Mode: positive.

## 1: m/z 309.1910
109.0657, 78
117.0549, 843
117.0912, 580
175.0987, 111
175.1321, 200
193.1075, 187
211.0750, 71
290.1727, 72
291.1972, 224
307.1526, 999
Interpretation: Likely formula C14H28O7 ([M+H]+, ion C14H29O7+). This scan alone may not settle the call. Estimated probability 0.89. Retention time: 194 s.
Peaks:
  109.0657: C7H9O+
  117.0549: C5H9O3+
  117.0912: C6H13O2+
  175.1321: C9H19O3+
  193.1075: C8H17O5+

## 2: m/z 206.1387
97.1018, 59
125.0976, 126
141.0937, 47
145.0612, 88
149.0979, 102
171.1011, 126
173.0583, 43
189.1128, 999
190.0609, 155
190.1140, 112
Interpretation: Composition C9H20NO4+; not identified further. This scan alone may not settle the call. Estimated probability 0.95. Retention time: 194 s.
Peaks:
  97.1018: C7H13+
  171.1011: C9H15O3+ (loss of H2O + NH3)
  189.1128: C9H17O4+ (loss of NH3)

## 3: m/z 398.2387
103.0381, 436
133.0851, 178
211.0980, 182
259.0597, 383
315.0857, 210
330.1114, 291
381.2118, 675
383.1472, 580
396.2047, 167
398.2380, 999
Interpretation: Precursor loses NH3 to 381.2118. Fragments with one fitting formula: 103.0381 C4H7O3+. Retention time: 195 s.

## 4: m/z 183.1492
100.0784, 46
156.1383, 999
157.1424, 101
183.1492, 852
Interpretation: Likely formula C10H18N2O ([M+H]+, ion C10H19N2O+). This scan alone may not settle the call. Estimated probability 0.92. Retention time: 198 s.
Peaks:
  156.1383: C9H18NO+ (loss of HCN)
  183.1492: C10H19N2O+ precursor

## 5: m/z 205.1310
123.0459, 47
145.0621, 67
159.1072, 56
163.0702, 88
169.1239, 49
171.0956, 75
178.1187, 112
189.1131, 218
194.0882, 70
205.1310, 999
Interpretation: Composition C10H18N2NaO+; not identified further. This ion alone may not settle the call. Retention time: 199 s.

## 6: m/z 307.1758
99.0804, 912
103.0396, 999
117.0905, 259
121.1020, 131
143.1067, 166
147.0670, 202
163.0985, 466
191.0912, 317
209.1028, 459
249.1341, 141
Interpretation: Likely formula C14H26O7 ([M+H]+, ion C14H27O7+). Estimated probability 0.83. Retention time: 200 s.
Peaks:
  99.0804: C6H11O+
  103.0396: C4H7O3+
  117.0905: C6H13O2+
  121.1020: C9H13+
  143.1067: C8H15O2+
  191.0912: C8H15O5+
  209.1028: C8H17O6+ (loss of C6H10O)
  249.1341: C11H21O6+ (loss of C3H6O)

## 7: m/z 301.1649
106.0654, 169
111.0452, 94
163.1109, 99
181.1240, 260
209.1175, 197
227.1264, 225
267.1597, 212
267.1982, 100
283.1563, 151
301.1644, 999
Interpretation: Best ion formula, uncertain: C15H25O6+. Retention time: 200 s.

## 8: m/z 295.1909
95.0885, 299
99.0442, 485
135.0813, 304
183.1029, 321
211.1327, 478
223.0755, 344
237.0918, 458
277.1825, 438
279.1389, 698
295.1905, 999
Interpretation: Composition C17H27O4+; not identified further. Retention time: 200 s.

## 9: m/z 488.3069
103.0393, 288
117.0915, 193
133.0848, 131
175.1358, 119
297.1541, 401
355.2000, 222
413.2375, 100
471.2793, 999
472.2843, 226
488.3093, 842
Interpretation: Precursor loses NH3 to 471.2793. Fragments with one fitting formula: 117.0915 C6H13O2+, 103.0393 C4H7O3+. Retention time: 200 s.

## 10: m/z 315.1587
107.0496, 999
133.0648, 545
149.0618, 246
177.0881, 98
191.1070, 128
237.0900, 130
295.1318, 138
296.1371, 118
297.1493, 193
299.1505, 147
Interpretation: [M+H]+ of C19H22O4; probably Platyphyllonol, O=C(CCc1ccc(O)cc1)CC(O)CCc1ccc(O)cc1 or a near isomer. Likely class: Diarylheptanoids. Estimated probability 0.79. Retention time: 203 s.
Peaks:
  107.0496: C7H7O+
  133.0648: C9H9O+
  191.1070: C12H15O2+
  237.0900: C16H13O2+ (loss of C3H10O2)
  297.1493: C19H21O3+ (loss of H2O)
Possible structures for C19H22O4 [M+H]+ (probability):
  Platyphyllonol, O=C(CCc1ccc(O)cc1)CC(O)CCc1ccc(O)cc1, p=0.34
  none of these, p=0.66

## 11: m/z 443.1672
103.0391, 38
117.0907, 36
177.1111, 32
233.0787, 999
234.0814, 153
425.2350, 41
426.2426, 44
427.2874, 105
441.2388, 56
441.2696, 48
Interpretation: Best ion formula, uncertain: C22H28NaO8+. Estimated probability 0.84. Retention time: 204 s.
Peaks:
  233.0787: C11H14NaO4+

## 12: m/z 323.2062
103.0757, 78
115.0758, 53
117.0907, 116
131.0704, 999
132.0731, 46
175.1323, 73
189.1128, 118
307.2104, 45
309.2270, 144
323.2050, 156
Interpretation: Likely formula C15H30O7 ([M+H]+, ion C15H31O7+). This scan alone may not settle the call. Estimated probability 0.90. Retention time: 205 s.
Peaks:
  103.0757: C5H11O2+
  115.0758: C6H11O2+
  117.0907: C6H13O2+
  131.0704: C6H11O3+
  175.1323: C9H19O3+
  189.1128: C9H17O4+
  323.2050: C15H31O7+ precursor
Possible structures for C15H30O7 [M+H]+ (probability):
  CC(O)COC(C)COC(C)COC(C)COC(C)C(=O)O (in silico), p=0.13
  CC(O)COC(C)COC(C)COC(C)COCCC(=O)O, p=0.03
  none of these, p=0.84

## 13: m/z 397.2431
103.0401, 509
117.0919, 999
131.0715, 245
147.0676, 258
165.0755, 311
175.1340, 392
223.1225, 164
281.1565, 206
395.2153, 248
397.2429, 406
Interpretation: Likely formula C18H36O9 ([M+H]+, ion C18H37O9+). This scan alone may not settle the call. Estimated probability 0.84. Retention time: 206 s.
Peaks:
  103.0401: C4H7O3+
  117.0919: C6H13O2+
  165.0755: C6H13O5+
  175.1340: C9H19O3+
  397.2429: C18H37O9+ precursor

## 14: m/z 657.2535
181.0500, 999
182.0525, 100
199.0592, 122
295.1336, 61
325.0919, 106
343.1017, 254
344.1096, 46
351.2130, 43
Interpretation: Best ion formula, uncertain: C34H41O13+. Estimated probability 0.83. Retention time: 209 s.
Peaks:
  181.0500: C9H9O4+
  199.0592: C9H11O5+
  295.1336: C19H19O3+
  325.0919: C15H17O8+
  343.1017: C15H19O9+
  351.2130: C27H27+

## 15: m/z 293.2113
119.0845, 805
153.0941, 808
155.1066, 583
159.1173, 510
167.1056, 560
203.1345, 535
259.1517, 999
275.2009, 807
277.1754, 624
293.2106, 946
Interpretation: Best ion formula, uncertain: C18H29O3+. Retention time: 210 s.

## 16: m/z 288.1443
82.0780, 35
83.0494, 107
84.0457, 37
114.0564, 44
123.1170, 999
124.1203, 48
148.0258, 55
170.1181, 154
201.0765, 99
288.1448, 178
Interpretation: Best ion formula, uncertain: C13H22NO6+. Estimated probability 0.53. Retention time: 211 s.
Peaks:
  83.0494: C5H7O+
  123.1170: C9H15+
  170.1181: C9H16NO2+
  201.0765: C9H13O5+ (loss of C4H9NO)
  288.1448: C13H22NO6+ precursor

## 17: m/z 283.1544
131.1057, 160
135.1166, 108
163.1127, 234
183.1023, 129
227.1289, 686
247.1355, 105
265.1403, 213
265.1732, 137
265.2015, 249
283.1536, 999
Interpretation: Best ion formula, uncertain: C15H23O5+. Estimated probability 0.87. Retention time: 211 s.
Peaks:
  131.1057: C7H15O2+
  135.1166: C10H15+
  163.1127: C11H15O+
  183.1023: C10H15O3+
  227.1289: C12H19O4+ (loss of C3H4O)
  283.1536: C15H23O5+ precursor
Possible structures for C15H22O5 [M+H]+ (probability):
  artemisinin, CC1CCC2C(C)C(=O)OC3OC4(C)CCC1C32OO4, p=0.25
  C=C1C(OO)OC2OC3(C)CCC4C(C)CCC1C24O3, p=0.14
  none of these, p=0.61

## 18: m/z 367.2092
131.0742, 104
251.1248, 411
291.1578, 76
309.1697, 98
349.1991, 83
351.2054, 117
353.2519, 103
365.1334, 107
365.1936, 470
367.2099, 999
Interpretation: Best ion formula, uncertain: C18H32NaO6+. This scan alone may not settle the call. Retention time: 212 s.

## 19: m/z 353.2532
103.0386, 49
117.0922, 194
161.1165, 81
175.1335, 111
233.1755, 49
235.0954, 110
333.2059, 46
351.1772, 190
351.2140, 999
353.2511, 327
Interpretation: Composition C17H37O7+; not identified further. This scan alone may not settle the call. Much of the strong signal is not assigned to this ion. Retention time: 212 s.

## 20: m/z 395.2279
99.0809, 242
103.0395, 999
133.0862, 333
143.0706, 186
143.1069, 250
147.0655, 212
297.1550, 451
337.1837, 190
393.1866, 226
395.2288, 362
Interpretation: Likely formula C18H34O9 ([M+H]+, ion C18H35O9+). Estimated probability 0.79. Retention time: 214 s.
Peaks:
  99.0809: C6H11O+
  103.0395: C4H7O3+
  133.0862: C6H13O3+
  143.0706: C7H11O3+
  143.1069: C8H15O2+
  147.0655: C6H11O4+
  297.1550: C12H25O8+ (loss of C6H10O)
  337.1837: C15H29O8+ (loss of C3H6O)
  395.2288: C18H35O9+ precursor

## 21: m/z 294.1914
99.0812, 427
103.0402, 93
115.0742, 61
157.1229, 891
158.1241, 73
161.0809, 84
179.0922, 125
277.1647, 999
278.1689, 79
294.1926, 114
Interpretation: Likely formula C13H24O6 ([M+NH4]+, ion C13H28NO6+). Estimated probability 0.87. Retention time: 215 s.
Peaks:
  99.0812: C6H11O+
  115.0742: C6H11O2+
  157.1229: C9H17O2+
  161.0809: C7H13O4+
  179.0922: C7H15O5+
  277.1647: C13H25O6+ (loss of NH3)
  294.1926: C13H28NO6+ precursor

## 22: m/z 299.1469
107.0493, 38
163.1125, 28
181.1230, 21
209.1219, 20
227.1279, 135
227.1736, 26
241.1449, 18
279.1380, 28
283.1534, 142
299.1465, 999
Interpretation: Best ion formula, uncertain: C13H24NaO6+. This spectrum alone may not be enough to confirm it. Estimated probability 0.65. Retention time: 217 s.
Peaks:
  107.0493: C7H7O+
  163.1125: C11H15O+
  181.1230: C11H17O2+
  227.1279: C12H19O4+ (loss of CH5NaO2)
  241.1449: C13H21O4+ (loss of H3NaO2)
  299.1465: C13H24NaO6+ precursor

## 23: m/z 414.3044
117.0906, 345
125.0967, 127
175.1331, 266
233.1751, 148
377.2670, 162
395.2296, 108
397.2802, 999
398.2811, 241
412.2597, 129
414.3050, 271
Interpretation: Fragments with one fitting formula: 125.0967 C8H13O+. Retention time: 218 s.

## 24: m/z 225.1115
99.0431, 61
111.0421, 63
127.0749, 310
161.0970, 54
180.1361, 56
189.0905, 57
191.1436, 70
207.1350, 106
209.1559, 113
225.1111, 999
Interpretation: Best ion formula, uncertain: C12H17O4+. Retention time: 220 s.

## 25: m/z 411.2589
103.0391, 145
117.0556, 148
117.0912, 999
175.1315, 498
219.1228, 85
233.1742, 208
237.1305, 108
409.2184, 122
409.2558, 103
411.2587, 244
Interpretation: Best ion formula, uncertain: C19H39O9+. Estimated probability 0.71. Retention time: 222 s.
Peaks:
  103.0391: C4H7O3+
  117.0556: C5H9O3+
  117.0912: C6H13O2+
  175.1315: C9H19O3+
  219.1228: C10H19O5+
  233.1742: C12H25O4+

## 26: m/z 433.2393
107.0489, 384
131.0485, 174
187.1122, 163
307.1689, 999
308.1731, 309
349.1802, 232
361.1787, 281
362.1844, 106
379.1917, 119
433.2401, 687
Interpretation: Best ion formula, uncertain: C19H38NaO9+. This ion alone may not settle the call. Retention time: 225 s.

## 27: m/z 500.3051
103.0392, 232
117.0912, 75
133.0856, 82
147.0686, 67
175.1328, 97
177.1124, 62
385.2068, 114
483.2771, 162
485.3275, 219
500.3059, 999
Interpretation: Precursor loses NH3 to 483.2771. Fragments with one fitting formula: 103.0392 C4H7O3+. Retention time: 227 s.

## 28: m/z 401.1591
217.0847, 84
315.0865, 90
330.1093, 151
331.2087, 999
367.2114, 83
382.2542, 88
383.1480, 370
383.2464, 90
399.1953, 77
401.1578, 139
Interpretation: Best ion formula, uncertain: C22H25O7+. Much of the strong signal is not assigned to this ion. Retention time: 229 s.

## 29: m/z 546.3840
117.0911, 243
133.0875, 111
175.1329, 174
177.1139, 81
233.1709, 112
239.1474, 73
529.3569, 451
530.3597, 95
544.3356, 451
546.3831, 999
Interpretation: Precursor loses NH3 to 529.3569. Retention time: 232 s.

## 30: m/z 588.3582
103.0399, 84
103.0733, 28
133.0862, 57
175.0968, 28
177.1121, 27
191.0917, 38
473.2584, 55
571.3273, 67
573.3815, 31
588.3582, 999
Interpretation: Unknown. Retention time: 234 s.

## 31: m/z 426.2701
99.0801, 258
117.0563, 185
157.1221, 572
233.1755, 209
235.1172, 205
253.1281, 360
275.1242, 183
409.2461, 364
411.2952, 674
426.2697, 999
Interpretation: Composition C19H40NO9+; not identified further. Estimated probability 0.93. Retention time: 236 s.
Peaks:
  99.0801: C6H11O+
  157.1221: C9H17O2+
  233.1755: C12H25O4+
  235.1172: C10H19O6+
  253.1281: C10H21O7+
  426.2697: C19H40NO9+ precursor

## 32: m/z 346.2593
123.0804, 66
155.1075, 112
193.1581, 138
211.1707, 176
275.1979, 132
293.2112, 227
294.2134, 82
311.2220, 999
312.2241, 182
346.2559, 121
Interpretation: Best ion formula, uncertain: C18H36NO5+. This scan alone may not settle the call. Estimated probability 0.78. Retention time: 238 s.
Peaks:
  123.0804: C8H11O+
  155.1075: C9H15O2+
  293.2112: C18H29O3+ (loss of 2 H2O + NH3)
  311.2220: C18H31O4+ (loss of H2O + NH3)
  346.2559: C18H36NO5+ precursor

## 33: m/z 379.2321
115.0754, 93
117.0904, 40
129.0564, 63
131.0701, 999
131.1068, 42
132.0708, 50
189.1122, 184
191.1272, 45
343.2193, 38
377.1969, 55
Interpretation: Best ion formula, uncertain: C18H35O8+. This scan alone may not settle the call. Estimated probability 0.66. Retention time: 238 s.
Peaks:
  115.0754: C6H11O2+
  117.0904: C6H13O2+
  131.0701: C6H11O3+
  131.1068: C7H15O2+
  189.1122: C9H17O4+
  191.1272: C9H19O4+

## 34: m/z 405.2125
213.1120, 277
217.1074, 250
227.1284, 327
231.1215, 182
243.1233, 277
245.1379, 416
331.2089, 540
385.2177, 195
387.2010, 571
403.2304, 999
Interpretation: Composition C19H33O9+; not identified further. Likely class: Glycerolipids. This scan alone may not settle the call. Estimated probability 0.94. Retention time: 242 s.
Peaks:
  213.1120: C11H17O4+
  217.1074: C10H17O5+
  227.1284: C12H19O4+
  231.1215: C11H19O5+
  243.1233: C12H19O5+
  245.1379: C12H21O5+
  331.2089: C17H31O6+ (loss of C2H2O3)
  387.2010: C19H31O8+ (loss of H2O)

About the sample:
MS platform: maXis
Study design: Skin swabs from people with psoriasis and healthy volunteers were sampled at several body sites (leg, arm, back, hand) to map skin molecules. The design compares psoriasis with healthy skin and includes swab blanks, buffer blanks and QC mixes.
Run type: blank
Dataset: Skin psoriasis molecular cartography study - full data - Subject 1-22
